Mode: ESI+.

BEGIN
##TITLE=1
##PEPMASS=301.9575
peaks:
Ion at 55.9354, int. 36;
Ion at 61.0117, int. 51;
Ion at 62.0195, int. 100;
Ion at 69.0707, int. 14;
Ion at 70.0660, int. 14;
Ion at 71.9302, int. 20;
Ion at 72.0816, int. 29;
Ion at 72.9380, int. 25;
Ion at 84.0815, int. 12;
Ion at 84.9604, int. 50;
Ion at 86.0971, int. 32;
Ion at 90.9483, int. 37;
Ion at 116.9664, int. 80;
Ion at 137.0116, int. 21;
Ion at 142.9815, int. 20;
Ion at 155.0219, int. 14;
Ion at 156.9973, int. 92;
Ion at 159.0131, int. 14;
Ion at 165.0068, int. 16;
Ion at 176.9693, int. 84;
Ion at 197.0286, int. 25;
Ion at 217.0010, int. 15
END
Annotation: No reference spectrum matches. No formula scored well. Small ions: 86.0971 C5H12N+, 84.0815 C5H10N+, 72.0816 C4H10N+, 70.0660 C4H8N+, 69.0707 C5H9+. Observed at 1.5 min.

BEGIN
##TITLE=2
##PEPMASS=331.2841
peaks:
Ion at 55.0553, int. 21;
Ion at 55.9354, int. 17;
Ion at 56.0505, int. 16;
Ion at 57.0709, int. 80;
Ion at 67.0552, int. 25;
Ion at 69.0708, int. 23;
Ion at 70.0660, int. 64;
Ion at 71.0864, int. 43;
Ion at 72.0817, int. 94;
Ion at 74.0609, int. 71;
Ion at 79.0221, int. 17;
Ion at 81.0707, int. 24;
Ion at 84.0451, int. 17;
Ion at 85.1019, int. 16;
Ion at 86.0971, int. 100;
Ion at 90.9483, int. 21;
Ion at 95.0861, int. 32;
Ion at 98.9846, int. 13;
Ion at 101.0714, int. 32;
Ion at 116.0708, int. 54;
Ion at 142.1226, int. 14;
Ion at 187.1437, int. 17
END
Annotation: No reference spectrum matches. No formula scored well. Small ions: 116.0708 C5H10NO2+, 101.0714 C4H9N2O+, 95.0861 C7H11+, 86.0971 C5H12N+, 85.1019 C6H13+, 84.0451 C4H6NO+, 81.0707 C6H9+, 74.0609 C3H8NO+, 72.0817 C4H10N+, 71.0864 C5H11+, 70.0660 C4H8N+, 69.0708 C5H9+, 67.0552 C5H7+. Observed at 1.5 min.

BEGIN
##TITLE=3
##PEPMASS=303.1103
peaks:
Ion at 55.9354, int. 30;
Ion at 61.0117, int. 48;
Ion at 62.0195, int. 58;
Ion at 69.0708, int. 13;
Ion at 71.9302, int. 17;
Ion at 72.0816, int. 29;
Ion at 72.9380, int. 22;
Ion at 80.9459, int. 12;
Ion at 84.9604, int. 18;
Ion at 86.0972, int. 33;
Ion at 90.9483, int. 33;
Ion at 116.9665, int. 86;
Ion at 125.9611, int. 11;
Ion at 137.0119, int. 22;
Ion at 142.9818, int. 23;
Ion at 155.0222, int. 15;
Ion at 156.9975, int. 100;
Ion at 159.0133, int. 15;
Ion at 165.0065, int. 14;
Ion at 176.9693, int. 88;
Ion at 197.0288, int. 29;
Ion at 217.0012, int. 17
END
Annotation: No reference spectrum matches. No formula scored well. Small ions: 86.0972 C5H12N+, 72.0816 C4H10N+. Observed at 1.5 min.

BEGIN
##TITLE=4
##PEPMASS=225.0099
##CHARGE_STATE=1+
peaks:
Ion at 55.9354, int. 37;
Ion at 56.9433, int. 7;
Ion at 61.0116, int. 9 = C2H5S+;
Ion at 67.0552, int. 8 = C5H7+;
Ion at 71.9302, int. 7;
Ion at 72.9380, int. 32;
Ion at 79.0220, int. 22 = C2H7OS+;
Ion at 79.0549, int. 6 = C6H7+;
Ion at 84.9604, int. 20;
Ion at 90.9483, int. 30;
Ion at 91.0548, int. 9 = C7H7+;
Ion at 105.9352, int. 11;
Ion at 108.9587, int. 7;
Ion at 121.9882, int. 9;
Ion at 123.9455, int. 9;
Ion at 137.0117, int. 100 = C4H6KN2O+ (loss of C3H4OS);
Ion at 138.0125, int. 15;
Ion at 139.9987, int. 7;
Ion at 155.0222, int. 77 = C4H8KN2O2+ (loss of C3H2S);
Ion at 156.0230, int. 13;
Ion at 179.0585, int. 14;
Ion at 197.0690, int. 15
END
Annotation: Best ion formula, uncertain: C7H10KN2O2S+. Confidence 0.87. Observed at 1.5 min.

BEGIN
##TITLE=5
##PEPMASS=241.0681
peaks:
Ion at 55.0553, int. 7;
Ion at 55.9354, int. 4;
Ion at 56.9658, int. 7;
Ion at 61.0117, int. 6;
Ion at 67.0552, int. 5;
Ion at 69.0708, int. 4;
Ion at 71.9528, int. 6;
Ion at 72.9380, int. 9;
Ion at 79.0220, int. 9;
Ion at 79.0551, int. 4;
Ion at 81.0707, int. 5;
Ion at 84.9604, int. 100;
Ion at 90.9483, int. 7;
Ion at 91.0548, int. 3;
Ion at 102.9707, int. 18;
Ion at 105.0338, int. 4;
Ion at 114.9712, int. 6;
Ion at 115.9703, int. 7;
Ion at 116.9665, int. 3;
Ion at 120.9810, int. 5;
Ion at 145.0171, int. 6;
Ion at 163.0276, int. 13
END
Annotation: Best ion formula, uncertain: C9H14NaO6+. Much of the strong signal is not assigned to this ion. Observed at 1.7 min.

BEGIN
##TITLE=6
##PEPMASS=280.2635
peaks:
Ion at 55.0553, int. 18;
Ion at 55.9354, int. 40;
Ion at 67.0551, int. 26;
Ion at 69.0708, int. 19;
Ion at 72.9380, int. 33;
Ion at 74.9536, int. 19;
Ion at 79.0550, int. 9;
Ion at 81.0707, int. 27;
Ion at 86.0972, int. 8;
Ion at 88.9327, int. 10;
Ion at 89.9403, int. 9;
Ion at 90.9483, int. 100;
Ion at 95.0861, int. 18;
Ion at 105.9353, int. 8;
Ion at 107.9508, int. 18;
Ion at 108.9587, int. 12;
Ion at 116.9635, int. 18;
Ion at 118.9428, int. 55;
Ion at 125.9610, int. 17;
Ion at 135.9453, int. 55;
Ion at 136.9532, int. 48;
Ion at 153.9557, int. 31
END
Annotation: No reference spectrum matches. No formula scored well. Small ions: 95.0861 C7H11+, 86.0972 C5H12N+, 81.0707 C6H9+, 79.0550 C6H7+, 69.0708 C5H9+, 67.0551 C5H7+. Observed at 1.7 min.

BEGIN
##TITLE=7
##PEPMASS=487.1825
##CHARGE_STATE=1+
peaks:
Ion at 86.0972, int. 16 = C5H12N+;
Ion at 119.0732, int. 11 = C8H9N+•;
Ion at 149.0835, int. 33 = C7H9N4+;
Ion at 254.1165, int. 16 = C13H18O5+•;
Ion at 266.1171, int. 17;
Ion at 268.1327, int. 19;
Ion at 283.1440, int. 85 = C14H21NO5+•;
Ion at 284.1237, int. 32;
Ion at 293.1278, int. 35 = C15H19NO5+•;
Ion at 295.1449, int. 13 = C18H19N2O2+;
Ion at 312.1225, int. 34;
Ion at 321.1236, int. 14 = C16H19NO6+•;
Ion at 323.1387, int. 25 = C16H21NO6+•;
Ion at 325.1541, int. 12 = C16H23NO6+•;
Ion at 329.1492, int. 53 = C15H23NO7+•;
Ion at 339.1343, int. 18 = C16H21NO7+•;
Ion at 341.1478, int. 11 = C14H21N4O6+;
Ion at 351.1335, int. 33 = C17H21NO7+•;
Ion at 379.1283, int. 20;
Ion at 396.1563, int. 20 = C18H24N2O8+•;
Ion at 397.1391, int. 100;
Ion at 398.1428, int. 25
END
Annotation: Best ion formula, uncertain: C23H27N4O8+. Confidence 0.56. Observed at 1.7 min.
Chance of each structure for C23H26N4O8 [M+H]+: 31% COc1ccc2cc1Oc1cccc(c1)CC(C(=O)O)NC(=O)C(C(O)C(N)=O)NC(=O)C(N)C2 | 18% COc1ccc2cc1Oc1ccc(cc1)CC(C(=O)O)NC(=O)C(C(O)C(N)=O)NC(=O)C(N)C2 | 51% none of these

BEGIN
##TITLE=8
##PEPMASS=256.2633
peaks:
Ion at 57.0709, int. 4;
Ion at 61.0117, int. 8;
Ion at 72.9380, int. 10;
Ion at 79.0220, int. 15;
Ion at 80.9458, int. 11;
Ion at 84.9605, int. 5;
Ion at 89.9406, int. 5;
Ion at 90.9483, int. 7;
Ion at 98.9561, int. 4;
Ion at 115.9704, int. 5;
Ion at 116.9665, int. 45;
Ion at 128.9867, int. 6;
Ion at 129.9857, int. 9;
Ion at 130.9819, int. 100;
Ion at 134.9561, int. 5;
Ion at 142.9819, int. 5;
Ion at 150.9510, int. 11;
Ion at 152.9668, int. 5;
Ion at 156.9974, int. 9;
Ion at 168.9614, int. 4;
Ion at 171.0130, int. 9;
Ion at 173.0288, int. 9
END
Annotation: Best ion formula, uncertain: C16H34NO+. This spectrum alone may not be enough to confirm it. Much of the strong signal is not assigned to this ion. Observed at 1.7 min.

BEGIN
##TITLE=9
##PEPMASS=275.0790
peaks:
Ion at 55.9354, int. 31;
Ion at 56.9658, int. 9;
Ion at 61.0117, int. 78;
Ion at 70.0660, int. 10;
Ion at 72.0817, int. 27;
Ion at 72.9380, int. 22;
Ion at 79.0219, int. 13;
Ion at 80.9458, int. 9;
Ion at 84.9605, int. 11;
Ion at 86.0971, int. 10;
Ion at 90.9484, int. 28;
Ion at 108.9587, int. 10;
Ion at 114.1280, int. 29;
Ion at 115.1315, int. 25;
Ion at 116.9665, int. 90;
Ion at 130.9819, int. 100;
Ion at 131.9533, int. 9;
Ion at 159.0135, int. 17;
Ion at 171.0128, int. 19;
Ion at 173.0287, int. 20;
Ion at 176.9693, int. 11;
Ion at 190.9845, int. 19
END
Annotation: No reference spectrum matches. No formula scored well. Small ions: 86.0971 C5H12N+, 72.0817 C4H10N+, 70.0660 C4H8N+. Observed at 1.8 min.

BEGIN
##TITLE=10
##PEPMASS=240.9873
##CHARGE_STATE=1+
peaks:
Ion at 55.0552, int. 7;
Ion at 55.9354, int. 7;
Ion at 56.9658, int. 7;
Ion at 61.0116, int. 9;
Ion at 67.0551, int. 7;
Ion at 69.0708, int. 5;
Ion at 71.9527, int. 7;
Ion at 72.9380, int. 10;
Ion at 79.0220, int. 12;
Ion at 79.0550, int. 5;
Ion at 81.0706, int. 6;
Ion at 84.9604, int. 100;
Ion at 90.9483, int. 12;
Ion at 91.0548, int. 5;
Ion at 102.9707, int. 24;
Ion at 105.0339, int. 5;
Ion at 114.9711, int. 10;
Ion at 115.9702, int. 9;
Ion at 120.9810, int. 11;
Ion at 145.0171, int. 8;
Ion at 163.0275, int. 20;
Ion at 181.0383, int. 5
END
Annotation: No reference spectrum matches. No formula scored well. Observed at 2.0 min.

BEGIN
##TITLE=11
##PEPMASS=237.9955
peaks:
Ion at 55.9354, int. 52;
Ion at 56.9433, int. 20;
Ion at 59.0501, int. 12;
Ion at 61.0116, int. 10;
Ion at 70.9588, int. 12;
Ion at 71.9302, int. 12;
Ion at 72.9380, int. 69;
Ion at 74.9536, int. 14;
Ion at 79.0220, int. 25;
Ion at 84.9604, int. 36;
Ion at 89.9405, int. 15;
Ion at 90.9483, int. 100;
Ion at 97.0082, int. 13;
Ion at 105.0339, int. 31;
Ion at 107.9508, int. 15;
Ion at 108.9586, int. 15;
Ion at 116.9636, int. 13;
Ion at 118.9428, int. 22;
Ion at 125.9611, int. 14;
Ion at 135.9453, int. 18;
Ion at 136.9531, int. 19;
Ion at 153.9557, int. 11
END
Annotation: Reads as inorganic or metal-containing ion. Confidence 0.80. Observed at 2.0 min.

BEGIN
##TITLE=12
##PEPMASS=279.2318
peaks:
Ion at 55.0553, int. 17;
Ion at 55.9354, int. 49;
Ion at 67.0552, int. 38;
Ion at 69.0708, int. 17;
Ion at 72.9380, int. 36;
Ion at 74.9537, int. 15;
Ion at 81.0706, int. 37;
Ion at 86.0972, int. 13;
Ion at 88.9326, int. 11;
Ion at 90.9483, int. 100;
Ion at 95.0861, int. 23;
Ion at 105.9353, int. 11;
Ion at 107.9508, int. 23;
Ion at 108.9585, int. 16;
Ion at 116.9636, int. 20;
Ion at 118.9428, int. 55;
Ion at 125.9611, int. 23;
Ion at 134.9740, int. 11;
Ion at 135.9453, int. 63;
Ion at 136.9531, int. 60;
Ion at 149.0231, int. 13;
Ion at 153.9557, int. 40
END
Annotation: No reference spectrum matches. No formula scored well. Small ions: 95.0861 C7H11+, 86.0972 C5H12N+, 81.0706 C6H9+, 69.0708 C5H9+, 67.0552 C5H7+. Observed at 2.1 min.

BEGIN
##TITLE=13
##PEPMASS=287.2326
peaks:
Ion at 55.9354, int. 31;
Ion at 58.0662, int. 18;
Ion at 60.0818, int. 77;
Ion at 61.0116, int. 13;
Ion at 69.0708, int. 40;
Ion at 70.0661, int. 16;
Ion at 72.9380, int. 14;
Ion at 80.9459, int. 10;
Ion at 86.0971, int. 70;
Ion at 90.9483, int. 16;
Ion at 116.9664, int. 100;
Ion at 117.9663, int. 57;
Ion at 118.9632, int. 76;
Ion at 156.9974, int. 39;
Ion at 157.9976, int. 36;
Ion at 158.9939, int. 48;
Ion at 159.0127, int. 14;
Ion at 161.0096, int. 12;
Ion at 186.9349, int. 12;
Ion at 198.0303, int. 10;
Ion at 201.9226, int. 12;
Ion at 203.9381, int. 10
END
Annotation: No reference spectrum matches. No formula scored well. Small ions: 86.0971 C5H12N+, 70.0661 C4H8N+, 69.0708 C5H9+. Observed at 2.1 min.

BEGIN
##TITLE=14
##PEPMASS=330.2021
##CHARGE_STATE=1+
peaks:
Ion at 55.0553, int. 18 = C4H7+;
Ion at 55.9354, int. 20;
Ion at 56.0505, int. 19 = C3H6N+;
Ion at 57.0709, int. 85 = C4H9+;
Ion at 67.0552, int. 29 = C5H7+;
Ion at 69.0708, int. 30 = C5H9+;
Ion at 70.0660, int. 86 = C4H8N+;
Ion at 71.0864, int. 51 = C5H11+;
Ion at 72.0817, int. 84 = C4H10N+;
Ion at 74.0609, int. 52 = C3H8NO+;
Ion at 81.0707, int. 34 = C6H9+;
Ion at 83.0863, int. 20 = C6H11+;
Ion at 85.1019, int. 20 = C6H13+;
Ion at 86.0972, int. 100 = C5H12N+;
Ion at 90.9484, int. 20;
Ion at 95.0861, int. 39 = C7H11+;
Ion at 98.9847, int. 55;
Ion at 101.0714, int. 42 = C4H9N2O+;
Ion at 116.0709, int. 80 = C5H10NO2+;
Ion at 142.1225, int. 20 = C8H16NO+;
Ion at 186.9356, int. 14;
Ion at 187.1441, int. 25
END
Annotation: Best ion formula, uncertain: C15H28N3O5+. This spectrum alone may not be enough to confirm it. Confidence 0.69. Observed at 2.2 min.

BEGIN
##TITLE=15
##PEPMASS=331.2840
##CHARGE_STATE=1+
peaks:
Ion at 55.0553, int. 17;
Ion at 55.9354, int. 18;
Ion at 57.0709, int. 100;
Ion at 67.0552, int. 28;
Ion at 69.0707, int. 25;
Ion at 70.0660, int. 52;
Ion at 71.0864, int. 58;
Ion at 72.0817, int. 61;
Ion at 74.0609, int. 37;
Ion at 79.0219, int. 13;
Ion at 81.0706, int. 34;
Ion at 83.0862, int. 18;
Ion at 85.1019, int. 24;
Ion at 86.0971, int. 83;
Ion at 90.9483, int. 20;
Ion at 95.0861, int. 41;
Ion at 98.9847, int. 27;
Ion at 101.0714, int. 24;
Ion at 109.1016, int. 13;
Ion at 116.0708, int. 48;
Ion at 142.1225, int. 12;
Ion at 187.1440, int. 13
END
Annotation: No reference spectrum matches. No formula scored well. Small ions: 116.0708 C5H10NO2+, 109.1016 C8H13+, 101.0714 C4H9N2O+, 95.0861 C7H11+, 86.0971 C5H12N+, 85.1019 C6H13+, 83.0862 C6H11+, 81.0706 C6H9+, 74.0609 C3H8NO+, 72.0817 C4H10N+, 71.0864 C5H11+, 70.0660 C4H8N+, 69.0707 C5H9+. Observed at 2.3 min.

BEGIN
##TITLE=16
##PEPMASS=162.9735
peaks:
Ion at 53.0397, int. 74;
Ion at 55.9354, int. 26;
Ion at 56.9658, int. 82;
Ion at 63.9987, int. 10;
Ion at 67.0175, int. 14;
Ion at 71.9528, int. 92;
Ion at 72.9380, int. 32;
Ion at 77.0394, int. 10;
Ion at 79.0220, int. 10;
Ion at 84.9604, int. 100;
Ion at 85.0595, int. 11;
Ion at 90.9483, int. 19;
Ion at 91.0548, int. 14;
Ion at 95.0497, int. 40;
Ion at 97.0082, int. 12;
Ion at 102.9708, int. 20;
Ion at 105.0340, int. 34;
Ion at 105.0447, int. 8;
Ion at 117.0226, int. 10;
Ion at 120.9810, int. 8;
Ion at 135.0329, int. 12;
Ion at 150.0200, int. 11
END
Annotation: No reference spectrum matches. No formula scored well. Observed at 2.3 min.

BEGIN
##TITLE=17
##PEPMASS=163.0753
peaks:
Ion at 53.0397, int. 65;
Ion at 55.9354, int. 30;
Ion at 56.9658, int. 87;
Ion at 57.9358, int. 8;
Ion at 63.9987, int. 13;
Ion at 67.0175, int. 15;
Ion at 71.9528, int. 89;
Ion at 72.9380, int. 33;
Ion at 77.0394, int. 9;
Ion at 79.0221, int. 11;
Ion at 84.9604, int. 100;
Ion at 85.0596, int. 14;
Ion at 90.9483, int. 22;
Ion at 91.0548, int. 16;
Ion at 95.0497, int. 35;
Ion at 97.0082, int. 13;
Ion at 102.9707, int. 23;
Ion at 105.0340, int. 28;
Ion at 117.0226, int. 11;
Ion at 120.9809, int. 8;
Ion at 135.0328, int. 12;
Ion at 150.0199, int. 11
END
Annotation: Likely formula C10H10O2 ([M+H]+, ion C10H11O2+). Much of the strong signal is not assigned to this ion. Observed at 2.6 min.

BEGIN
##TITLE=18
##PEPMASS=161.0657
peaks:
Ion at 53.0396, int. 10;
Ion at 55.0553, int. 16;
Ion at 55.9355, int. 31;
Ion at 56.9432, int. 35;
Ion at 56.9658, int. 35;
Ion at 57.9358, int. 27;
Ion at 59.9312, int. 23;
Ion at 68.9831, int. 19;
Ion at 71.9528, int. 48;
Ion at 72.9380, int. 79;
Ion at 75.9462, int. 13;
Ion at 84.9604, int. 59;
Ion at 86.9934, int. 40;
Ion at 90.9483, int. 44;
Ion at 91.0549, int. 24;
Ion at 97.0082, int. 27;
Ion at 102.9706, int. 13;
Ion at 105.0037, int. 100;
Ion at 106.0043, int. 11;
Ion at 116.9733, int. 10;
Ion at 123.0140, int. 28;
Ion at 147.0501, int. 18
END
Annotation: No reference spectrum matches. No formula scored well. Precursor loses C4H8 to 105.0037. Observed at 2.6 min.

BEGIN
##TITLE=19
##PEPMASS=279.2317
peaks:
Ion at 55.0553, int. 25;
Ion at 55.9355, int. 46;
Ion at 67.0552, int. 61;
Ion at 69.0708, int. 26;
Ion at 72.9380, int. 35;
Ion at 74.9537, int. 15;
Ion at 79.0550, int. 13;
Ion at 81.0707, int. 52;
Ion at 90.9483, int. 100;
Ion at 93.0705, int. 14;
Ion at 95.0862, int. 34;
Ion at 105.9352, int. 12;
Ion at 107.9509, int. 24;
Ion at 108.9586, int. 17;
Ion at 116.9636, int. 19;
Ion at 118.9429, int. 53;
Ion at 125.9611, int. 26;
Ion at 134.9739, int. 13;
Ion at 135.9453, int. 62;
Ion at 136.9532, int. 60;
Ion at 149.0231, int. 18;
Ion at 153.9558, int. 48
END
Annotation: Ion formula C18H31O2+; adduct and structure open. Much of the strong signal is not assigned to this ion. Observed at 2.6 min.

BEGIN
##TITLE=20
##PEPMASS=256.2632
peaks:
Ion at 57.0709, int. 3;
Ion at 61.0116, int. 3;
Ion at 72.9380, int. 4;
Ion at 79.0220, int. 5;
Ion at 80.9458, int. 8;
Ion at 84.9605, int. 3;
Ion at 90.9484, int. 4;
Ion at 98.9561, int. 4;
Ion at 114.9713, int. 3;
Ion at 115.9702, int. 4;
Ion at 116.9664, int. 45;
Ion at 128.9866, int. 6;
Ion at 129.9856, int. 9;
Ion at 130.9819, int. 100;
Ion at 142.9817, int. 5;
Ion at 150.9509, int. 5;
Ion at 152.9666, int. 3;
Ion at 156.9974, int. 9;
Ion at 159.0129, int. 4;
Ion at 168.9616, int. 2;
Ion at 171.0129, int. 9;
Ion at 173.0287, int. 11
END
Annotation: Best ion formula, uncertain: C16H34NO+. This spectrum alone may not be enough to confirm it. Much of the strong signal is not assigned to this ion. Observed at 2.7 min.

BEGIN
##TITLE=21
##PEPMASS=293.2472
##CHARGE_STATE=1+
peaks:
Ion at 55.0553, int. 14 = C4H7+;
Ion at 55.9354, int. 13;
Ion at 57.0709, int. 10 = C4H9+;
Ion at 67.0552, int. 100 = C5H7+;
Ion at 69.0708, int. 19 = C5H9+;
Ion at 72.9380, int. 12;
Ion at 79.0550, int. 19 = C6H7+;
Ion at 81.0707, int. 97 = C6H9+;
Ion at 90.9484, int. 23;
Ion at 91.0549, int. 12 = C7H7+;
Ion at 93.0705, int. 18 = C7H9+;
Ion at 95.0861, int. 62 = C7H11+;
Ion at 105.0702, int. 10 = C8H9+;
Ion at 107.0860, int. 11 = C8H11+;
Ion at 108.9587, int. 11;
Ion at 109.1015, int. 17 = C8H13+;
Ion at 121.1014, int. 8 = C9H13+;
Ion at 148.9896, int. 9;
Ion at 178.9484, int. 12;
Ion at 194.9433, int. 23;
Ion at 208.9589, int. 14;
Ion at 236.9906, int. 9
END
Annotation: Likely formula C19H32O2 ([M+H]+, ion C19H33O2+). Confidence 0.82. Observed at 2.7 min.

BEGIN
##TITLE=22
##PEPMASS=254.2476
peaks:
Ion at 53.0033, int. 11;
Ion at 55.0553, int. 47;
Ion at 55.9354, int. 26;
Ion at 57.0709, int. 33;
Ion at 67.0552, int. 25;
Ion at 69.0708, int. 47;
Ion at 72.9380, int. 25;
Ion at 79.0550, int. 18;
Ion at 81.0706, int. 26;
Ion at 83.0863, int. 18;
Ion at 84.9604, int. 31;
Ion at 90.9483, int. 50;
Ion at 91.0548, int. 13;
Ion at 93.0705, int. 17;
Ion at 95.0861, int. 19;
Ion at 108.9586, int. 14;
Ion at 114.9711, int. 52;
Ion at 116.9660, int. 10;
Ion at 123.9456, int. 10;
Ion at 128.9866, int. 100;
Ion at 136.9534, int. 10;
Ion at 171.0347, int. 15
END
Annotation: Best ion formula, uncertain: C16H32NO+. Much of the strong signal is not assigned to this ion. Observed at 3.2 min.

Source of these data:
Organism or sample type: Desmonostoc muscorum
Acquired on: Q Exactive Focus
Preparation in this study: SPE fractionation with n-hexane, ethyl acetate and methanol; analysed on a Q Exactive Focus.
Method: Q Exactive Focus
Strain: LEGE 12446
Material: cyanobacterial biomass extract
Dataset: Desmonostoc muscorum LEGE 12446
